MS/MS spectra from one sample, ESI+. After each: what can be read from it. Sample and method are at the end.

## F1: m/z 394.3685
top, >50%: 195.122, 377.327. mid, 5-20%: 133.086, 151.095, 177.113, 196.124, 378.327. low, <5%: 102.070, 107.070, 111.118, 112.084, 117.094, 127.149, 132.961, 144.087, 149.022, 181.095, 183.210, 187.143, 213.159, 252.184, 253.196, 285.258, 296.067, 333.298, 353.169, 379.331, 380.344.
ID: Ion formula probably C23H49NNaO2+. Another ion of the same compound would help confirm this. Retention time: 410 s.

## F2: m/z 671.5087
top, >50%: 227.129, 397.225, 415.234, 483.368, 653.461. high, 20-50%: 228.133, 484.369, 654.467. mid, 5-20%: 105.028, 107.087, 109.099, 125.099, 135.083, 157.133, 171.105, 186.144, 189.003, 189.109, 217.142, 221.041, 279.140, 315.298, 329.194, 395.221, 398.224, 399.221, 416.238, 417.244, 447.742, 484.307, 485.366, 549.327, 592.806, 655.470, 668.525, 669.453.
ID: Ion formula probably C38H71O9+. Retention time: 494 s.

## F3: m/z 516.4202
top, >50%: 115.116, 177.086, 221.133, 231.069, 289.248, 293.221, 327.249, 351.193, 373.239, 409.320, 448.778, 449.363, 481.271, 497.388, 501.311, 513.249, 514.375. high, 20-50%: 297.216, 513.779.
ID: Ion formula probably C29H58NO6+. This scan alone may not settle the call. Retention time: 491 s.

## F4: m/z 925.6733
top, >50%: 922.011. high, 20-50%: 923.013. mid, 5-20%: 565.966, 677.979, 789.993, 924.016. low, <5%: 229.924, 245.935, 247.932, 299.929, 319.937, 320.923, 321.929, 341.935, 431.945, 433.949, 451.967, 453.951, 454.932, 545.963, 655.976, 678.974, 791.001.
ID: Ion formula probably C58H94KO6+. Another ion of the same compound would help confirm this. Some main peaks are unassigned, so the spectrum may be mixed. Retention time: 505 s.

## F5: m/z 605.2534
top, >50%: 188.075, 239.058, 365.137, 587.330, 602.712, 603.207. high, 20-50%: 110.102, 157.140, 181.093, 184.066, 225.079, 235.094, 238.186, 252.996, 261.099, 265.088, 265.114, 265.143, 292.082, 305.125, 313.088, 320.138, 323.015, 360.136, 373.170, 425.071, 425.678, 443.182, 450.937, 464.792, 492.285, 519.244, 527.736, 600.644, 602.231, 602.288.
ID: Ion formula probably C29H42NaO12+. Another ion of the same compound would help confirm this. Retention time: 161 s.

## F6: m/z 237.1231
top, >50%: 163.075 [C10H11O2+ loss of C2H6N2O]. high, 20-50%: 105.034 [C7H5O+ loss of C5H12N2O2]. low, <5%: 95.083, 106.035, 109.068, 143.084, 149.055, 159.113, 163.113, 164.073, 207.089, 213.923, 220.126, 222.151, 235.061, 235.173.
ID: Ion C12H17N2O3+, likely [M+H]+ of C12H16N2O3; structure open. Retention time: 238 s.

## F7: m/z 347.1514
top, >50%: 185.080 [C9H13O4+ loss of C10H10O2]. high, 20-50%: 107.049 [C7H7O+]. mid, 5-20%: 99.046, 102.058, 107.083 [C8H11+], 109.028 [C6H5O2+], 110.035, 111.040, 125.058 [C7H9O2+], 127.042, 136.060, 139.039 [C7H7O3+], 140.047, 141.051, 146.053, 149.094 [C10H13O+ loss of C9H10O5], 150.095, 153.056, 154.063, 159.088, 170.058, 173.095 [C12H13O+ loss of C7H10O5], 183.089, 186.082, 186.986, 187.107, 212.089, 213.147, 214.113, 221.091, 231.072, 239.104 [C16H15O2+ loss of C3H8O4], 246.147, 257.111, 267.138 [C18H19O2+ loss of CH4O4], 282.189.
ID: Ion formula probably C19H23O6+. This scan alone may not settle the call. Retention time: 134 s.

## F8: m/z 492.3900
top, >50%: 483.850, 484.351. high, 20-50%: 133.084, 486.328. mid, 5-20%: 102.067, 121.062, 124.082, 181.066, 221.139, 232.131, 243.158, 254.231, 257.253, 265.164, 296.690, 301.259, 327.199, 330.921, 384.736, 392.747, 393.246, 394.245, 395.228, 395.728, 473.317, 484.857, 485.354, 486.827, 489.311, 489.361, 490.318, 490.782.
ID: Ion formula probably C26H54NO7+. Another ion of the same compound would help confirm this. Retention time: 397 s.

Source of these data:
Sample origin: Homo sapiens
Mass spectrometer: maXis
Preparation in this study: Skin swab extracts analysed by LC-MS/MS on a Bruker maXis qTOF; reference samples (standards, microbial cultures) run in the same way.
Sample metadata: material: skin swab
Dataset: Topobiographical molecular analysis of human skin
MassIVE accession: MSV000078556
